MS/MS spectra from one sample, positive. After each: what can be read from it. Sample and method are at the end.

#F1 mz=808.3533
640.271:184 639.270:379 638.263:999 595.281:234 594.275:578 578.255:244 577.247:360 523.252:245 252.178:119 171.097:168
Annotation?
Ion C40H54N7O7S2+, likely [M+H]+ of C40H53N7O7S2; structure open. Class: Carboxylic acids and derivatives. Retention 5.3 min.
Ranked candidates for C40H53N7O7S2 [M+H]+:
  CC(C)c1nc(CN(C)C(=O)NC(C(=O)NC(CCC(Cc2ccccc2)NC(=O)OCc2cncs2)Cc2ccccc2)C(O)C[N+]2([O-])CCOCC2)cs1 (in silico) 0.16
  other 0.84

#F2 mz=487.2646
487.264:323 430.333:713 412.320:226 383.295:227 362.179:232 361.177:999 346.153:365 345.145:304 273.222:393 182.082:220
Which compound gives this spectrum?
Ion formula probably C26H36N3O6+. The selected precursor is its M+1 isotope peak. Retention 4.7 min.

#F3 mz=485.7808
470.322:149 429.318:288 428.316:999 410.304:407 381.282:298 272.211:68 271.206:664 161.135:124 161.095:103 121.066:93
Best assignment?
Fragments with one fitting formula: 121.066 C8H9O+. Retention 4.9 min.

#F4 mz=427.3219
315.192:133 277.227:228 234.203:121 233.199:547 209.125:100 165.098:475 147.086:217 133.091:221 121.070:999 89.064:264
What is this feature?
Ion formula probably C28H43O3+. The call may need more than this one scan. Some main peaks are unassigned, so the spectrum may be mixed. Retention 6.6 min.

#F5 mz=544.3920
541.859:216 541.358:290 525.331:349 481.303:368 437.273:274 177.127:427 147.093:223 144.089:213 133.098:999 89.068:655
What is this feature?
Fragments with one fitting formula: 133.098 C5H13N2O2+. Retention 6.2 min.

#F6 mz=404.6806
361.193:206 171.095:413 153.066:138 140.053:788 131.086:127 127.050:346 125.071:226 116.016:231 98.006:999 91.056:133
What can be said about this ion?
Fragments with one fitting formula: 131.086 C10H11+, 127.050 C5H7N2O2+. Retention 5.3 min.

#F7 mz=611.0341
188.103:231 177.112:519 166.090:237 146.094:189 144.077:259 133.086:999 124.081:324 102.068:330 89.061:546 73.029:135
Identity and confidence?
Fragments with one fitting formula: 144.077 C5H10N3O2+, 89.061 C4H9O2+, 73.029 C3H5O2+. Often a marker: 89.061 (polyethylene glycol unit); isomers are possible. Retention 5.0 min.

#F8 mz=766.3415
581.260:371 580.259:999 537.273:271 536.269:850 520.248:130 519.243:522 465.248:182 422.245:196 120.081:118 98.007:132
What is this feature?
Fragments with one fitting formula: 120.081 C8H10N+. Retention 4.7 min.

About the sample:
Organism: Homo sapiens
Mass spectrometer: maXis
Preparation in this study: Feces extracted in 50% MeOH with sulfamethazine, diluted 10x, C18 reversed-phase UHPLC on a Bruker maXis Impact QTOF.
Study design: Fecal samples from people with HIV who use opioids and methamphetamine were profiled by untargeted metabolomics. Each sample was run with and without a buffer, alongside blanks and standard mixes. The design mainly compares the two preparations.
Treatment: with buffer
Material: feces
Clinical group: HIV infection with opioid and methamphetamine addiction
Extract: 50% methanol
Method: C18 RP-UHPLC, Bruker maXis Impact
Title: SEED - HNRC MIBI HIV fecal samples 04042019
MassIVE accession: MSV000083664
